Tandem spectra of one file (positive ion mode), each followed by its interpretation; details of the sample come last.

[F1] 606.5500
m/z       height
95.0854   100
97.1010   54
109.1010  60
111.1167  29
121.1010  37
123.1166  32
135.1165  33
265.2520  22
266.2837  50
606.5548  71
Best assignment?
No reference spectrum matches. Formula: undetermined. Low-mass fragments fit 135.1165 C10H15+, 123.1166 C9H15+, 121.1010 C9H13+, 111.1167 C8H15+, 109.1010 C8H13+, 97.1010 C7H13+, 95.0854 C7H11+. tR 58.7 min.

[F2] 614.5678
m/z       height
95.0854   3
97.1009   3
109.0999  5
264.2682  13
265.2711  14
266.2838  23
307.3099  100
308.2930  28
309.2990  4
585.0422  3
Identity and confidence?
Ion formula probably C37H76NO5+. This scan alone may not settle the call. tR 57.2 min.

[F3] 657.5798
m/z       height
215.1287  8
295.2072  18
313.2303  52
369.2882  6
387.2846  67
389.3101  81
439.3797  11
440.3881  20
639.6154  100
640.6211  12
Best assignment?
Ion formula C43H77O4+; adduct and structure open. This scan alone may not settle the call. Some main peaks are unassigned, so the spectrum may be mixed. tR 57.4 min.

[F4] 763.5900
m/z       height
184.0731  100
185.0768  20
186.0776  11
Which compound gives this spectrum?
Ion formula probably C41H84N2O8P+. tR 55.8 min.
Annotated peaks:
184.0731 C5H15NO4P+

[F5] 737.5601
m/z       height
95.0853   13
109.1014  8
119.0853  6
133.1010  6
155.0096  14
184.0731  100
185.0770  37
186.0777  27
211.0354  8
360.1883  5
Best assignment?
Probably SM 37:5;O2, C42H77N2O6P, as [M+H]+. tR 58.5 min.
Annotated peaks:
184.0731 C5H15NO4P+
155.0096 C3H8O5P+
133.1010 C10H13+
119.0853 C9H11+
109.1014 C8H13+
95.0853 C7H11+

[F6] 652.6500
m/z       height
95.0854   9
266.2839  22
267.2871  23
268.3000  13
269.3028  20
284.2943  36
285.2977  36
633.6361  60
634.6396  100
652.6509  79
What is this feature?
Ion formula C42H84NO3+; adduct and structure open. What was isolated is the M+2 isotope of that ion. tR 58.6 min.

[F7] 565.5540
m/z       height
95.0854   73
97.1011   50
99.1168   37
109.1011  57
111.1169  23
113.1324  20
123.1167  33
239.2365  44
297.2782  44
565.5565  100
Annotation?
Ion formula probably C37H73O3+. Another ion of the same compound would help confirm this. tR 60.0 min.
Annotated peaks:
565.5565 C37H73O3+ (precursor)
297.2782 C19H37O2+
239.2365 C16H31O+
123.1167 C9H15+
113.1324 C8H17+
111.1169 C8H15+
109.1011 C8H13+
99.1168 C7H15+
97.1011 C7H13+
95.0854 C7H11+

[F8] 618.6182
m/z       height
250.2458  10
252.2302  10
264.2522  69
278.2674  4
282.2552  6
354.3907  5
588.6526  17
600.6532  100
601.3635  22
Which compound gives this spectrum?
Ion formula C41H80NO2+; adduct and structure open. This scan alone may not settle the call. Some main peaks are unassigned, so the spectrum may be mixed. tR 59.6 min.

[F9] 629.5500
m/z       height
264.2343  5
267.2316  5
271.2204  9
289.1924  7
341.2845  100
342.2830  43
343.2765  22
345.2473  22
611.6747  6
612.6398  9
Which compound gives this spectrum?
Ion formula probably C41H73O4+. tR 57.9 min.
Annotated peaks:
341.2845 C24H37O+
267.2316 C17H31O2+

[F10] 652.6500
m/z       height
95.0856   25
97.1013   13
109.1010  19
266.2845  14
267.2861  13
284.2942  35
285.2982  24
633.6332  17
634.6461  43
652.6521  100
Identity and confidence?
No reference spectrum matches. Formula: undetermined. Low-mass fragments fit 109.1010 C8H13+, 97.1013 C7H13+, 95.0856 C7H11+. tR 60.8 min.

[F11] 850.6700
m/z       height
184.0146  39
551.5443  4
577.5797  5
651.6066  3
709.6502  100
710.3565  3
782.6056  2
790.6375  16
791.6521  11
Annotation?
Ion C50H93NO7P+, likely [M+H]+ of C50H92NO7P; structure open. This scan alone may not settle the call. tR 55.6 min.
Annotated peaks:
791.6521 C48H90NO5P+•
709.6502 C48H85O3+

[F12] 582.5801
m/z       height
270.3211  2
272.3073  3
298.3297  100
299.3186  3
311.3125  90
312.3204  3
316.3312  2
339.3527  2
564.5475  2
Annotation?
Ion formula C37H76NO3+; adduct and structure open. This scan alone may not settle the call. tR 60.1 min.

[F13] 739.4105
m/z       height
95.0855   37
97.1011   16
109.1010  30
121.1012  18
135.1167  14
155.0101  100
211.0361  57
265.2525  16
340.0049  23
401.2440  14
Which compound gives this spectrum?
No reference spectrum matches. Formula: undetermined. Low-mass fragments fit 135.1167 C10H15+, 121.1012 C9H13+, 109.1010 C8H13+, 97.1011 C7H13+, 95.0855 C7H11+. tR 56.0 min.

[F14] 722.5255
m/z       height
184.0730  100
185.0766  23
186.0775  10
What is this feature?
Ion formula probably C45H73NO4P+. Another ion of the same compound would help confirm this. tR 57.5 min.
Annotated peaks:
184.0730 C5H15NO4P+

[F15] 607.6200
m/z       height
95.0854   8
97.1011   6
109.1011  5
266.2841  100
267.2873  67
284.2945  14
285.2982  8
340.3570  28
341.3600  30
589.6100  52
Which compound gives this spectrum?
Ion formula probably C40H80NO2+. What was isolated is the M+1 isotope of that ion. tR 58.0 min.

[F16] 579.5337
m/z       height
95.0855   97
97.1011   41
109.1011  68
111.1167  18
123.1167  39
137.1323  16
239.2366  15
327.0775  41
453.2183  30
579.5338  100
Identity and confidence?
Ion formula probably C37H71O4+. tR 57.1 min.
Annotated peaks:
579.5338 C37H71O4+ (precursor)
239.2366 C16H31O+
137.1323 C10H17+
123.1167 C9H15+
111.1167 C8H15+
109.1011 C8H13+
97.1011 C7H13+
95.0855 C7H11+

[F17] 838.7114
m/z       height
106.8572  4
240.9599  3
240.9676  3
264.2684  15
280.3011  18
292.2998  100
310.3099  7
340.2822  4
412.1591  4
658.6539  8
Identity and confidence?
A weak lead: HexCer 44:2;O2, C50H95NO8, [M+H]+. This scan alone may not settle the call. tR 59.8 min.
Annotated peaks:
310.3099 C20H40NO+
292.2998 C20H38N+
264.2684 C18H34N+

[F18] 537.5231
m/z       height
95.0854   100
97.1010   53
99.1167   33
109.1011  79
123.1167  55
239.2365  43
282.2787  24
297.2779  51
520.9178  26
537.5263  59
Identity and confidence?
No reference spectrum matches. Tentative formulas, best first: C35H69O3+ 0.72. If right, neutral C35H68O3, [M+H]+. Assuming C35H69O3+: fragment formulas: 297.2779 C19H37O2+, 239.2365 C16H31O+, 123.1167 C9H15+, 109.1011 C8H13+, 99.1167 C7H15+, 97.1010 C7H13+, 95.0854 C7H11+. tR 57.0 min.

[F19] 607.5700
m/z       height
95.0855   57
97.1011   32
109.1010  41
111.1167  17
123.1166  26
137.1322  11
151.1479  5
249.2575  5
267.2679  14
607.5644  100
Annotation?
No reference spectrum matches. Formula: undetermined. Low-mass fragments fit 151.1479 C11H19+, 137.1322 C10H17+, 123.1166 C9H15+, 111.1167 C8H15+, 109.1010 C8H13+, 97.1011 C7H13+, 95.0855 C7H11+. tR 60.2 min.

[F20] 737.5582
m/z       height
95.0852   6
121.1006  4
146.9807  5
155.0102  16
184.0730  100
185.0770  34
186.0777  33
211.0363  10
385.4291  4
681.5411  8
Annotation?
Probably SM 37:5;O2, C42H77N2O6P, as [M+H]+. tR 59.7 min.
Annotated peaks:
211.0363 C6H12O6P+
184.0730 C5H15NO4P+
155.0102 C3H8O5P+
121.1006 C9H13+
95.0852 C7H11+

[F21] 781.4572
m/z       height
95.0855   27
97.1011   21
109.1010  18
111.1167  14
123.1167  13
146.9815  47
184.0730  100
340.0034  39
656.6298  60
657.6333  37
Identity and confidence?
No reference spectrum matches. Formula: undetermined. Low-mass fragments fit 123.1167 C9H15+, 111.1167 C8H15+, 109.1010 C8H13+, 97.1011 C7H13+, 95.0855 C7H11+. tR 60.0 min.

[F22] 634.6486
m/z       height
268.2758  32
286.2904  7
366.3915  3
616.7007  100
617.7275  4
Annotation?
Ion formula probably C42H84NO2+. This scan alone may not settle the call. Some main peaks are unassigned, so the spectrum may be mixed. tR 59.7 min.

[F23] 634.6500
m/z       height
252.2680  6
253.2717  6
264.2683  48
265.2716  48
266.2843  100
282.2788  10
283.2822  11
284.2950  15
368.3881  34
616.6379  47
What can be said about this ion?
Ion formula probably C42H84NO2+. tR 60.7 min.
Annotated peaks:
616.6379 C42H82NO+
368.3881 C24H50NO+
284.2950 C18H38NO+
282.2788 C18H36NO+
266.2843 C18H36N+
264.2683 C18H34N+
252.2680 C17H34N+
Chance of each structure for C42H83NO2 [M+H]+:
12% N-[(E,2S,3R)-3-hydroxyoctadec-4-en-2-yl]tetracosanamide, CCCCCCCCCCCCCC=CC(O)C(C)NC(=O)CCCCCCCCCCCCCCCCCCCCCCC
5% CCCCCCCCCCCCCC=CC(O)CCNC(=O)CCCCCCCCCCCCCCCCCCCCCCC (in silico)
3% CCCCCCCCCCCCCC=CCC(CO)NC(=O)CCCCCCCCCCCCCCCCCCCCCCC (in silico)
80% other

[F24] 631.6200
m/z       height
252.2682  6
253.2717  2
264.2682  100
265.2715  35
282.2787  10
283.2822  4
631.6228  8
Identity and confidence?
A weak lead: Cer 42:2;O2, C42H81NO3, [M+H-H2O]+. What was isolated is the M+1 isotope of that ion. tR 57.3 min.

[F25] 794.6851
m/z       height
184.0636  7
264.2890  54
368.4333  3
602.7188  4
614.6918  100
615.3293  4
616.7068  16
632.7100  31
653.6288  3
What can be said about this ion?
Ion formula C48H92NO7+; adduct and structure open. This scan alone may not settle the call. tR 58.1 min.

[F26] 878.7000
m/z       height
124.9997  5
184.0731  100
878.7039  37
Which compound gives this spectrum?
Ion C52H97NO7P+, likely [M+H]+ of C52H96NO7P; structure open. tR 59.7 min.
Annotated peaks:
878.7039 C52H97NO7P+ (precursor)
184.0731 C5H15NO4P+
124.9997 C2H6O4P+

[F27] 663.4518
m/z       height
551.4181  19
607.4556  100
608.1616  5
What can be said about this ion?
Ion formula C42H64O4P+; adduct and structure open. This scan alone may not settle the call. Some main peaks are unassigned, so the spectrum may be mixed. tR 58.3 min.

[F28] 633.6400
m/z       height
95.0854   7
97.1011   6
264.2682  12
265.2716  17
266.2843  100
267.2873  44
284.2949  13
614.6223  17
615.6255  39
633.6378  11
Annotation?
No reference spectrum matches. Formula: undetermined. Low-mass fragments fit 97.1011 C7H13+, 95.0854 C7H11+. tR 57.5 min.

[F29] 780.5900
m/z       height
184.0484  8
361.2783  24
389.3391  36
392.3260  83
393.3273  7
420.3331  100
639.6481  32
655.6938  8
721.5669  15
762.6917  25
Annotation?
Ion formula probably C45H83NO7P+. tR 55.4 min.

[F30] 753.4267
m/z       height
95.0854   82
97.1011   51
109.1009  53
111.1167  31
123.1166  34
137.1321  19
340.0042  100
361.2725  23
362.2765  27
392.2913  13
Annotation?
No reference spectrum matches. Formula: undetermined. Low-mass fragments fit 137.1321 C10H17+, 123.1166 C9H15+, 111.1167 C8H15+, 109.1009 C8H13+, 97.1011 C7H13+, 95.0854 C7H11+. tR 57.4 min.

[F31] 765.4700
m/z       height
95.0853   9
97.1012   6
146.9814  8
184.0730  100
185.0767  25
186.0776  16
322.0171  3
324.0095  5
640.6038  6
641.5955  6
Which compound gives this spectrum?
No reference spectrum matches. Formula: undetermined. Low-mass fragments fit 97.1012 C7H13+, 95.0853 C7H11+. tR 56.5 min.

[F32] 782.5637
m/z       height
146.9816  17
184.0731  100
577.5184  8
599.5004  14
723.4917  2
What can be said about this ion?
Ion formula probably C42H82NNaO8P+. Class: Glycerophospholipids. tR 57.8 min.
Annotated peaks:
146.9816 C2H5NaO4P+

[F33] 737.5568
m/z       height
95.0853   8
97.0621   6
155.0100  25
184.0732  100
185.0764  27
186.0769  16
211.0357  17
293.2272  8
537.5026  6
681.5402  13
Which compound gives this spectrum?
Probably SM 37:5;O2, C42H77N2O6P, as [M+H]+. tR 61.7 min.
Annotated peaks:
537.5026 C38H65O+
293.2272 C22H29+
184.0732 C5H15NO4P+
155.0100 C3H8O5P+
95.0853 C7H11+

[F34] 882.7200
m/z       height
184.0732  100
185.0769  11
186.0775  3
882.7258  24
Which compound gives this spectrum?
Probably PC O-44:4, C52H98NO7P, as [M+H]+. What was isolated is the M+2 isotope of that ion. tR 61.1 min.

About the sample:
Sample origin: Homo sapiens
MS platform: LTQ Orbitrap Velos
Preparation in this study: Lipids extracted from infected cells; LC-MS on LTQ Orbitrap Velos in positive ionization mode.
This injection: material: cells; method: lipidomics, positive ionization, LTQ Orbitrap Velos; treatment: icSARS-CoV infection; dose: MOI 5; strain: 2B4; time: 48 h post-infection
Project: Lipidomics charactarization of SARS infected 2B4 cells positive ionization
